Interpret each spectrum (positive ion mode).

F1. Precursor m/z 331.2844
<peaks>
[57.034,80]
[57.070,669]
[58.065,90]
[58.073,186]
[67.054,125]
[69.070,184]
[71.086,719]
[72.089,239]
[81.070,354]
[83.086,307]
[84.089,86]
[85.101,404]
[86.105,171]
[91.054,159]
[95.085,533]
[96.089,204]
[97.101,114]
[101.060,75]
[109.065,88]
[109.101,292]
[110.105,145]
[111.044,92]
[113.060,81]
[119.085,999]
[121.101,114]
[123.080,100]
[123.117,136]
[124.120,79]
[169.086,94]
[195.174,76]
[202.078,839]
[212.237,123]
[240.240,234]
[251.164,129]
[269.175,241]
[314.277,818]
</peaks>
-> A weak lead: MG 16:0, C19H38O4, [M+H]+. Estimated probability 0.58. It comes off at 9.8 min.
Fragment ions: 57.034 C3H5O+; 57.070 C4H9+; 67.054 C5H7+; 69.070 C5H9+; 71.086 C5H11+; 81.070 C6H9+; 83.086 C6H11+; 85.101 C6H13+; 91.054 C7H7+; 95.085 C7H11+; 97.101 C7H13+; 101.060 C5H9O2+; 109.065 C7H9O+; 109.101 C8H13+; 111.044 C6H7O2+; 113.060 C6H9O2+; 119.085 C9H11+; 123.117 C9H15+

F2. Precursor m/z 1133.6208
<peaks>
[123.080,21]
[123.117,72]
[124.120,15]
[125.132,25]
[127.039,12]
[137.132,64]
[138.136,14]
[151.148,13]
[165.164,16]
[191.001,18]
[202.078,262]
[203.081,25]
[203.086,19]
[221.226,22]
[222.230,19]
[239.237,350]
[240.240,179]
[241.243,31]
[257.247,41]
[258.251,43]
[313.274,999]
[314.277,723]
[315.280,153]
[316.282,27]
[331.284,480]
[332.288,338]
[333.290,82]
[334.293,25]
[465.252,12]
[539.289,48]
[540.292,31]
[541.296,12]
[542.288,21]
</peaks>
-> Fragments with one fitting formula: 137.132 C10H17+, 123.117 C9H15+. It comes off at 9.8 min.

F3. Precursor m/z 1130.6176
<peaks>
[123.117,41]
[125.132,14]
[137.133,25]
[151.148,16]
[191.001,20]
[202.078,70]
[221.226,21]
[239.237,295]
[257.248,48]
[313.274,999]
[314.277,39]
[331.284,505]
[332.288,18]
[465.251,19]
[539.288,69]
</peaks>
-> Probably SQMG 16:0, C25H48O11S, as [2M+NH4]+. This ion alone may not settle the call. Estimated probability 0.73. It comes off at 9.9 min.
Fragment ions: 123.117 C9H15+; 239.237 C16H31O+; 257.248 C16H33O2+; 313.274 C19H37O3+; 331.284 C19H39O4+

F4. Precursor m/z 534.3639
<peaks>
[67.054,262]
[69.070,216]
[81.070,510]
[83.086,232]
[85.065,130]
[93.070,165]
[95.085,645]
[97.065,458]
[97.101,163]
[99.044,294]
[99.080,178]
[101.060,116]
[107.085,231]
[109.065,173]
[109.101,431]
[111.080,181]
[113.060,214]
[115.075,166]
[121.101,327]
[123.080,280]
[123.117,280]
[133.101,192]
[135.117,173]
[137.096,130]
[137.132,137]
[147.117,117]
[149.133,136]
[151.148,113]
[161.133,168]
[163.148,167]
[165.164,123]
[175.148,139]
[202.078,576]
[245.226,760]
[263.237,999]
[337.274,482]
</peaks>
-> Formula candidates: C27H52NO9+, score 0.80. If C27H52NO9+: main product ions: 337.274 C21H37O3+, 263.237 C18H31O+, 245.226 C18H29+, 175.148 C13H19+, 165.164 C12H21+, 163.148 C12H19+, 161.133 C12H17+, 151.148 C11H19+, 149.133 C11H17+, 147.117 C11H15+, 137.132 C10H17+, 135.117 C10H15+, 133.101 C10H13+, 123.117 C9H15+, 115.075 C6H11O2+, 113.060 C6H9O2+, 111.080 C7H11O+, 109.101 C8H13+, 109.065 C7H9O+, 107.085 C8H11+, 101.060 C5H9O2+, 99.080 C6H11O+, 99.044 C5H7O2+, 97.101 C7H13+, 97.065 C6H9O+, 95.085 C7H11+, 93.070 C7H9+, 85.065 C5H9O+, 83.086 C6H11+, 81.070 C6H9+, 69.070 C5H9+, 67.054 C5H7+. It comes off at 9.9 min.

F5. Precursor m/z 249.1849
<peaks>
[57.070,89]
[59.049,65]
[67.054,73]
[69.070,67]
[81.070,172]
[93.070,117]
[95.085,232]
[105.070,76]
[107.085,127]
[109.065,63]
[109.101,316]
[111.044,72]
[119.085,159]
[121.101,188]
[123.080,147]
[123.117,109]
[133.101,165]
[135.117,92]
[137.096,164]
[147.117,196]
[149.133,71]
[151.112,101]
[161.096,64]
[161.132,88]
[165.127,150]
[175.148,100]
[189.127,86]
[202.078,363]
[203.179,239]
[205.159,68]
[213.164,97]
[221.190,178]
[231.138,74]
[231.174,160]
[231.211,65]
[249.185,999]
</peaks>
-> Ion formula C16H25O2+; adduct and structure open. Estimated probability 1.00. It comes off at 9.9 min.
Fragment ions: 57.070 C4H9+ loss of C12H16O2; 59.049 C3H7O+ loss of C13H18O; 67.054 C5H7+ loss of C11H18O2; 69.070 C5H9+ loss of C11H16O2; 81.070 C6H9+ loss of C10H16O2; 93.070 C7H9+ loss of C9H16O2; 95.085 C7H11+ loss of C9H14O2; 105.070 C8H9+ loss of C8H16O2; 107.085 C8H11+ loss of C8H14O2; 109.065 C7H9O+ loss of C9H16O; 109.101 C8H13+ loss of C8H12O2; 111.044 C6H7O2+ loss of C10H18; 119.085 C9H11+ loss of C7H14O2; 123.117 C9H15+ loss of C7H10O2; 133.101 C10H13+ loss of C6H12O2; 135.117 C10H15+ loss of C6H10O2; 147.117 C11H15+ loss of C5H10O2; 149.133 C11H17+ loss of C5H8O2; 151.112 C10H15O+ loss of C6H10O; 161.096 C11H13O+ loss of C5H12O; 161.132 C12H17+ loss of C4H8O2; 165.127 C11H17O+ loss of C5H8O; 175.148 C13H19+ loss of C3H6O2; 189.127 C13H17O+ loss of C3H8O; 203.179 C15H23+ loss of CH2O2; 205.159 C14H21O+ loss of C2H4O; 213.164 C16H21+ loss of 2 H2O; 221.190 C15H25O+ loss of CO; 231.174 C16H23O+ loss of H2O; 249.185 C16H25O2+ (precursor)

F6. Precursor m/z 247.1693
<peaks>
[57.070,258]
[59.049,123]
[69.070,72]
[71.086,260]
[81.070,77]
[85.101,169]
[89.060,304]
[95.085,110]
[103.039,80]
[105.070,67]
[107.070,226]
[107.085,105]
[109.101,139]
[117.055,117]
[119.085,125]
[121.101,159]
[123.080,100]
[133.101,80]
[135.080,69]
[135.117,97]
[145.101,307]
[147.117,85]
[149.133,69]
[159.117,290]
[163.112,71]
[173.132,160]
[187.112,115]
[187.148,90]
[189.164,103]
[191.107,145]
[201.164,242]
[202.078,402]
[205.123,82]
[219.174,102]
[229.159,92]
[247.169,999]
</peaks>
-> Ion formula C16H23O2+; adduct and structure open. Estimated probability 1.00. It comes off at 9.9 min.
Fragment ions: 57.070 C4H9+ loss of C12H14O2; 59.049 C3H7O+ loss of C13H16O; 69.070 C5H9+ loss of C11H14O2; 71.086 C5H11+ loss of C11H12O2; 81.070 C6H9+ loss of C10H14O2; 85.101 C6H13+ loss of C10H10O2; 95.085 C7H11+ loss of C9H12O2; 105.070 C8H9+ loss of C8H14O2; 107.085 C8H11+ loss of C8H12O2; 109.101 C8H13+ loss of C8H10O2; 119.085 C9H11+ loss of C7H12O2; 133.101 C10H13+ loss of C6H10O2; 135.080 C9H11O+ loss of C7H12O; 135.117 C10H15+ loss of C6H8O2; 145.101 C11H13+ loss of C5H10O2; 147.117 C11H15+ loss of C5H8O2; 149.133 C11H17+ loss of C5H6O2; 159.117 C12H15+ loss of C4H8O2; 163.112 C11H15O+ loss of C5H8O; 173.132 C13H17+ loss of C3H6O2; 187.112 C13H15O+ loss of C3H8O; 187.148 C14H19+ loss of C2H4O2; 189.164 C14H21+ loss of C2H2O2; 191.107 C12H15O2+ loss of C4H8; 201.164 C15H21+ loss of CH2O2; 205.123 C13H17O2+ loss of C3H6; 219.174 C15H23O+ loss of CO; 229.159 C16H21O+ loss of H2O; 247.169 C16H23O2+ (precursor)

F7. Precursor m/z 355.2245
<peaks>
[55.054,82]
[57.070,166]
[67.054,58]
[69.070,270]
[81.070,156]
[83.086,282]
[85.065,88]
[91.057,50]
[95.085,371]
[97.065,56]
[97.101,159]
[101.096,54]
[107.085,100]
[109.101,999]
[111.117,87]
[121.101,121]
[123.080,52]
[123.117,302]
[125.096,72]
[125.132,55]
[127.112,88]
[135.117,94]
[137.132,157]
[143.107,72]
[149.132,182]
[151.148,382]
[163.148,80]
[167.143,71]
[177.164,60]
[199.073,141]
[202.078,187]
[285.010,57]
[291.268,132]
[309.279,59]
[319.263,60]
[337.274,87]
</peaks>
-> Ion C16H36O6P+, likely [M+H]+ of C16H35O6P; structure open. Estimated probability 0.75. It comes off at 9.9 min.
Possible structures for C16H35O6P [M+H]+ (probability): CCCCOCCOP(=O)(OCCCC)OCCOCCCC (in silico) (21%); something else (79%)
Fragment ions: 55.054 C4H7+; 57.070 C4H9+; 67.054 C5H7+; 69.070 C5H9+; 81.070 C6H9+; 83.086 C6H11+; 85.065 C5H9O+; 95.085 C7H11+; 97.065 C6H9O+; 97.101 C7H13+; 101.096 C6H13O+; 107.085 C8H11+; 109.101 C8H13+; 111.117 C8H15+; 123.117 C9H15+; 125.096 C8H13O+; 125.132 C9H17+; 127.112 C8H15O+; 135.117 C10H15+; 137.132 C10H17+; 143.107 C8H15O2+; 149.132 C11H17+; 151.148 C11H19+; 163.148 C12H19+ loss of C4H17O6P; 167.143 C11H19O+ loss of C5H17O5P; 177.164 C13H21+ loss of C3H15O6P; 199.073 C6H16O5P+ loss of C10H20O

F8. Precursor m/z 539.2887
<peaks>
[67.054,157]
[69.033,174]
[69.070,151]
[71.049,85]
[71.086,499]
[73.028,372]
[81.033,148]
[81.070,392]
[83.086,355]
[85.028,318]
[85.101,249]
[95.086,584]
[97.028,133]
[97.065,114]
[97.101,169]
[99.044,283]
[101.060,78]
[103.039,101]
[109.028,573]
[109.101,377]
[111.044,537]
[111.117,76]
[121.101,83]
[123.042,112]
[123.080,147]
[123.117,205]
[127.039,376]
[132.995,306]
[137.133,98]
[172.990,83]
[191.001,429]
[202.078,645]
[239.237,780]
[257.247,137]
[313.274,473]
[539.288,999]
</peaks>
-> Tentative composition C25H47O10S+. Estimated probability 0.51. It comes off at 10.0 min.
Fragment ions: 67.054 C5H7+; 69.033 C4H5O+; 69.070 C5H9+; 71.049 C4H7O+; 71.086 C5H11+; 73.028 C3H5O2+; 81.033 C5H5O+; 81.070 C6H9+; 83.086 C6H11+; 85.028 C4H5O2+; 85.101 C6H13+; 95.086 C7H11+; 97.028 C5H5O2+; 97.065 C6H9O+; 97.101 C7H13+; 99.044 C5H7O2+; 101.060 C5H9O2+; 103.039 C4H7O3+; 109.028 C6H5O2+; 109.101 C8H13+; 111.044 C6H7O2+; 111.117 C8H15+; 123.117 C9H15+; 127.039 C6H7O3+; 132.995 C4H5O3S+; 137.133 C10H17+; 172.990 C6H5O4S+; 191.001 C6H7O5S+; 239.237 C16H31O+; 257.247 C16H33O2+; 313.274 C19H37O3+; 539.288 C25H47O10S+ (precursor)

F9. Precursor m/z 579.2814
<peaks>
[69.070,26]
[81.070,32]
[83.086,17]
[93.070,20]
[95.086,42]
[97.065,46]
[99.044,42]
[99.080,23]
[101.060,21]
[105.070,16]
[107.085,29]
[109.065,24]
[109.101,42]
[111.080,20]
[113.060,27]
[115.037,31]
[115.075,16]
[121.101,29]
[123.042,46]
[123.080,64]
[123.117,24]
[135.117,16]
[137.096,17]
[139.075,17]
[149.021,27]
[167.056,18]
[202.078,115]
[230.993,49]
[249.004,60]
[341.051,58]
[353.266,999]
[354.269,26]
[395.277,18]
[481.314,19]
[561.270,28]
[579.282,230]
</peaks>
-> Probably SQMG 16:0, C25H48O11S, as [M+Na]+. Estimated probability 0.76. It comes off at 10.0 min.
Fragment ions: 95.086 C7H11+; 97.065 C6H9O+; 99.044 C5H7O2+; 109.101 C8H13+; 123.042 C5H8NaO2+; 230.993 C6H8NaO6S+; 249.004 C6H10NaO7S+; 341.051 C9H18NaO10S+; 353.266 C19H38NaO4+; 579.282 C25H48NaO11S+ (precursor)

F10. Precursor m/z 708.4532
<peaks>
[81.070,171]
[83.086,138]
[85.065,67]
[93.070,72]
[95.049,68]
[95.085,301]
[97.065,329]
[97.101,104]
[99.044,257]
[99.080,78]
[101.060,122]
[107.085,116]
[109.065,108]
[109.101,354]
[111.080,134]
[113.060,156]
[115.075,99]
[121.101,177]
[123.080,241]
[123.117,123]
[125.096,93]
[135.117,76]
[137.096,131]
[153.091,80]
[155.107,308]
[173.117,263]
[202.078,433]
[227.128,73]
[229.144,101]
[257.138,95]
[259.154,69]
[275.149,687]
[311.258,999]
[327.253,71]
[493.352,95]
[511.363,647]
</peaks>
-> Ion C35H66NO13+, likely [M+NH4]+ of C35H62O13; structure open. Estimated probability 0.77. It comes off at 10.0 min.
Fragment ions: 81.070 C6H9+; 83.086 C6H11+; 85.065 C5H9O+; 93.070 C7H9+; 95.049 C6H7O+; 95.085 C7H11+; 97.065 C6H9O+; 97.101 C7H13+; 99.044 C5H7O2+; 99.080 C6H11O+; 101.060 C5H9O2+; 107.085 C8H11+; 109.065 C7H9O+; 109.101 C8H13+; 111.080 C7H11O+; 113.060 C6H9O2+; 115.075 C6H11O2+; 123.117 C9H15+; 125.096 C8H13O+; 135.117 C10H15+; 153.091 C9H13O2+; 155.107 C9H15O2+; 173.117 C9H17O3+; 227.128 C12H19O4+; 229.144 C12H21O4+; 257.138 C13H21O5+; 259.154 C13H23O5+; 275.149 C13H23O6+; 311.258 C19H35O3+; 327.253 C19H35O4+; 511.363 C29H51O7+ loss of C6H15NO6

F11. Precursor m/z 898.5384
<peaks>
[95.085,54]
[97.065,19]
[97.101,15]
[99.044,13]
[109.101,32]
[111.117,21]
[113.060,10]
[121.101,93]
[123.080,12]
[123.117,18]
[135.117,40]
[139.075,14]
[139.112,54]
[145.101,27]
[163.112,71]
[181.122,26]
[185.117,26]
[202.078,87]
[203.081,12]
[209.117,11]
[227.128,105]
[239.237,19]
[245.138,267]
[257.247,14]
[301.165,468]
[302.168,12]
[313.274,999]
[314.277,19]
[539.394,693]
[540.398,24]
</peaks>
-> Ion C43H80NO18+, likely [M+NH4]+ of C43H76O18; structure open. Estimated probability 0.79. It comes off at 10.0 min.
Fragment ions: 95.085 C7H11+; 135.117 C10H15+; 139.112 C9H15O+; 163.112 C11H15O+; 227.128 C12H19O4+; 245.138 C12H21O5+; 301.165 C15H25O6+; 313.274 C19H37O3+; 539.394 C31H55O7+

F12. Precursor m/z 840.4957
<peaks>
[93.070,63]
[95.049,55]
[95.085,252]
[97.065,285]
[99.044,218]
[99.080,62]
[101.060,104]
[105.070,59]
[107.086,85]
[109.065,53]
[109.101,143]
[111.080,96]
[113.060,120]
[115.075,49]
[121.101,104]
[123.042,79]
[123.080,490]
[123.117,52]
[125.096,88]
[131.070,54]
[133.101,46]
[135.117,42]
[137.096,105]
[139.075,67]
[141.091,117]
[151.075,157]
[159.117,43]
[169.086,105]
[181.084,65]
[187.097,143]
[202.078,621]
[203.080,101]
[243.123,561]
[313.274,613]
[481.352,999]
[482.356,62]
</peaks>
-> Fragments with one fitting formula: 169.086 C9H13O3+, 151.075 C9H11O2+, 141.091 C8H13O2+, 139.075 C8H11O2+, 131.070 C6H11O3+, 125.096 C8H13O+, 123.117 C9H15+, 113.060 C6H9O2+, 111.080 C7H11O+, 109.101 C8H13+, 109.065 C7H9O+, 107.086 C8H11+, 105.070 C8H9+, 101.060 C5H9O2+, 99.080 C6H11O+, 99.044 C5H7O2+, 97.065 C6H9O+, 95.085 C7H11+, 95.049 C6H7O+, 93.070 C7H9+. It comes off at 10.0 min.

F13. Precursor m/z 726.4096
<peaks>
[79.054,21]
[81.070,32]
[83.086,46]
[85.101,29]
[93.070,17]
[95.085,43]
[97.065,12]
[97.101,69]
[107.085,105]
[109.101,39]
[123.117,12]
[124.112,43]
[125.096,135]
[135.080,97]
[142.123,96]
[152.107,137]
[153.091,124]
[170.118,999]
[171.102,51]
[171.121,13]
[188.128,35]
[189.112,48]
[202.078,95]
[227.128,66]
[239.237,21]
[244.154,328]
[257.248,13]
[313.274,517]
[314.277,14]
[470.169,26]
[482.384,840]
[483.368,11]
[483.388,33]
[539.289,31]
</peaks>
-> Formula candidates: C34H64NO13S+, score 0.63. If C34H64NO13S+: fragment formulas: 482.384 C28H52NO5+, 313.274 C19H37O3+, 244.154 C12H22NO4+, 227.128 C12H19O4+, 189.112 C9H17O4+, 171.102 C9H15O3+, 170.118 C9H16NO2+, 153.091 C9H13O2+, 152.107 C9H14NO+, 135.080 C9H11O+, 125.096 C8H13O+, 107.085 C8H11+, 97.101 C7H13+, 95.085 C7H11+, 83.086 C6H11+. It comes off at 10.0 min.

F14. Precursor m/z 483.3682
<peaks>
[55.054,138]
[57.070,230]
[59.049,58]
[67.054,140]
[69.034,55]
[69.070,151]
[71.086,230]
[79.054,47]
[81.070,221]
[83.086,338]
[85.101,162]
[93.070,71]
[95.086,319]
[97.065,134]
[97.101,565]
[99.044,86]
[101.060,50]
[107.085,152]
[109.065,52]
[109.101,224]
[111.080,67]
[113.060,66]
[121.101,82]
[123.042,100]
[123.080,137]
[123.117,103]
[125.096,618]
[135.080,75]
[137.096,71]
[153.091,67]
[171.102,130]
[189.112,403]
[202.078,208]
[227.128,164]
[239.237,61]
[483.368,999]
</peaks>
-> Formula candidates: C28H51O6+, score 0.89. The first would be C28H50O6 as [M+H]+. If C28H51O6+: peaks explained: 239.237 C16H31O+, 227.128 C12H19O4+, 189.112 C9H17O4+, 171.102 C9H15O3+, 153.091 C9H13O2+, 135.080 C9H11O+, 125.096 C8H13O+, 123.117 C9H15+, 113.060 C6H9O2+, 111.080 C7H11O+, 109.101 C8H13+, 109.065 C7H9O+, 107.085 C8H11+, 101.060 C5H9O2+, 99.044 C5H7O2+, 97.101 C7H13+, 97.065 C6H9O+, 95.086 C7H11+, 93.070 C7H9+, 85.101 C6H13+, 83.086 C6H11+, 81.070 C6H9+, 79.054 C6H7+, 71.086 C5H11+, 69.070 C5H9+, 69.034 C4H5O+, 67.054 C5H7+, 59.049 C3H7O+, 57.070 C4H9+, 55.054 C4H7+. It comes off at 10.1 min.

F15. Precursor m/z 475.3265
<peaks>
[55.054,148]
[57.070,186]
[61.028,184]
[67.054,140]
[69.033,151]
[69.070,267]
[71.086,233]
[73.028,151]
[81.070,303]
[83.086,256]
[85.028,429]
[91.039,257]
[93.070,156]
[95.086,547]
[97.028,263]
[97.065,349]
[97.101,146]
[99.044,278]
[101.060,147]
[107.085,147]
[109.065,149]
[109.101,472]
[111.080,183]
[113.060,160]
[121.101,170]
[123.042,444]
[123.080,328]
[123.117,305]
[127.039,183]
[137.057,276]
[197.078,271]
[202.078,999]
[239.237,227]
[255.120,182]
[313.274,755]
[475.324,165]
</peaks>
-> Neutral losses: C6H10O5 to 313.274. Fragments with one fitting formula: 127.039 C6H7O3+, 123.117 C9H15+, 113.060 C6H9O2+, 111.080 C7H11O+, 109.101 C8H13+, 109.065 C7H9O+, 107.085 C8H11+, 101.060 C5H9O2+, 99.044 C5H7O2+, 97.101 C7H13+, 97.065 C6H9O+, 97.028 C5H5O2+, 95.086 C7H11+, 93.070 C7H9+, 91.039 C3H7O3+, 85.028 C4H5O2+, 83.086 C6H11+, 81.070 C6H9+, 73.028 C3H5O2+, 71.086 C5H11+, 69.070 C5H9+, 69.033 C4H5O+, 67.054 C5H7+, 61.028 C2H5O2+, 57.070 C4H9+, 55.054 C4H7+. It comes off at 10.1 min.

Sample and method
MS platform: Orbitrap Exploris 120
Preparation in this study: Positive mode LC-MS/MS on an Orbitrap Exploris 120, data-dependent MS2 acquisition.
Sample: method: positive mode, MS2, Orbitrap Exploris 120; material: algal extract mixed with marine dissolved organic matter
Dataset: DOM Interlab LCMS Study - Lab 19
